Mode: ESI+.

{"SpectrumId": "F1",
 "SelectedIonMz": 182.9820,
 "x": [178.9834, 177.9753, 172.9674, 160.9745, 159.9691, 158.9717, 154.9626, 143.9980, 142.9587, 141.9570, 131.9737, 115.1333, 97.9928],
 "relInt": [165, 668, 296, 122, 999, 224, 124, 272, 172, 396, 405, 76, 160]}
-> Reads as inorganic or metal-containing ion. A better scan would help confirm this. Estimated probability 0.73. Retention 118 s.

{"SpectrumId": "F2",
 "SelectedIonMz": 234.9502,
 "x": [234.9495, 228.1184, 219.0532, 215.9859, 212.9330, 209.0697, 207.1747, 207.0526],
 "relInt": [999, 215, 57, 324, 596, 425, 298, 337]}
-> Reads as inorganic or metal-containing ion. A better scan would help confirm this. Estimated probability 0.70. Retention 119 s.

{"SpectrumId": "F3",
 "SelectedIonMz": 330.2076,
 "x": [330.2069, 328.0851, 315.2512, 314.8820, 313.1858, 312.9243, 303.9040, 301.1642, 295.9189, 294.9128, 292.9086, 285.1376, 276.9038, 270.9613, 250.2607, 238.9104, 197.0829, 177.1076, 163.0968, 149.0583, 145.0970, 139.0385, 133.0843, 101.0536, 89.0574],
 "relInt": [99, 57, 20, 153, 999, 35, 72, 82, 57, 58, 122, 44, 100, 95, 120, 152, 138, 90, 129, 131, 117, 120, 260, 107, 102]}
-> Ion formula probably C20H28NO3+. A better scan would help confirm this. Retention 120 s.

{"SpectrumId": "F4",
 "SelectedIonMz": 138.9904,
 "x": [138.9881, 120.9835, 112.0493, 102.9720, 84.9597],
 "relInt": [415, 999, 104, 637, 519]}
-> Likely calcium adduct ion: CaCH7O5+. A better scan would help confirm this. Estimated probability 0.82. Retention 121 s.

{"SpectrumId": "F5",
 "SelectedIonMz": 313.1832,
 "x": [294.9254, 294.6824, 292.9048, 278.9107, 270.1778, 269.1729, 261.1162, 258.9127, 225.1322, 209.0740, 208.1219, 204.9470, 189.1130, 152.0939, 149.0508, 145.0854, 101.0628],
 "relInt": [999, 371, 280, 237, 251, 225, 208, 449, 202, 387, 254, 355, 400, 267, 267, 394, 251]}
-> Ion formula probably C13H29O8+. A better scan would help confirm this. Much of the strong signal is not assigned to this ion. Retention 121 s.

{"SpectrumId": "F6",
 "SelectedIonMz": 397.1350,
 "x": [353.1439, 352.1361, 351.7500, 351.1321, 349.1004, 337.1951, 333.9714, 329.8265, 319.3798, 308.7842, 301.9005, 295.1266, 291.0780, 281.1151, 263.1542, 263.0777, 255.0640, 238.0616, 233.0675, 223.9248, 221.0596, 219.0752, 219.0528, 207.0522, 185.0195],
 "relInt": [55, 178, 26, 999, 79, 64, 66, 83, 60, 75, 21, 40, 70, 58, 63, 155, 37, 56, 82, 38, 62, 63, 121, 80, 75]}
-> Candidate ion formulas, none certain: C16H21N4O8+, score 0.15. Neutral losses: CH2O2 to 351.1321. Retention 122 s.

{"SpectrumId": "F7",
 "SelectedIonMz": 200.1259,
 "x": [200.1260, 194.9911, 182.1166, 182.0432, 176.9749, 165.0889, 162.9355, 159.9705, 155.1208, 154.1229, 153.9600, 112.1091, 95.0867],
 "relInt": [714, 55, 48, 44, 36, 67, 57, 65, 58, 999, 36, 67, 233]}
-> Likely formula C10H17NO3 ([M+H]+, ion C10H18NO3+). Class: Carboxylic acids and derivatives. A better scan would help confirm this. Estimated probability 0.88. Retention 127 s.
Assigned peaks: 95.0867 C7H11+; 154.1229 C9H16NO+ loss of CH2O2; 182.1166 C10H16NO2+ loss of H2O; 200.1260 C10H18NO3+ (precursor)

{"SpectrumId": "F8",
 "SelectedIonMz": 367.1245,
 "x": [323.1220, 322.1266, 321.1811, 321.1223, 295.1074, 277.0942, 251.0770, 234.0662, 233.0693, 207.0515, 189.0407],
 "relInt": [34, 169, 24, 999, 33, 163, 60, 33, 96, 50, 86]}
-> Candidate ion formulas, none certain: C15H19N4O7+, score 0.29. Retention 128 s.

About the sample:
Sample origin: Homo sapiens
Acquired on: maXis
Sample metadata: extract: ethanol-water 1:1; material: facial skin swab; method: C18 reverse phase, ESI positive, maXis; clinical group: healthy
Title: Shiseido skin samples
